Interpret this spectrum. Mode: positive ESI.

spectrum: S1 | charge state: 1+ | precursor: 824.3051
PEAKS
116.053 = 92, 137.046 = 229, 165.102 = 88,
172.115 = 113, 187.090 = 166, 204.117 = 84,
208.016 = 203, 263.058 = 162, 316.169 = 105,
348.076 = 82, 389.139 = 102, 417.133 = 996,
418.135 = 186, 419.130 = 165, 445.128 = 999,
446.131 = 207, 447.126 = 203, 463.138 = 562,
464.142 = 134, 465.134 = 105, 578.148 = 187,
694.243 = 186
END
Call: Small ions: 165.102 C9H13N2O+, 137.046 C5H5N4O+. tR 1.7 min.

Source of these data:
Sample origin: Streptomyces nojiriensis
Acquired on: Q Exactive HF
Sample: genome: CP071139; material: culture extract; strain: JCM 3382; genotype: wild type
Study: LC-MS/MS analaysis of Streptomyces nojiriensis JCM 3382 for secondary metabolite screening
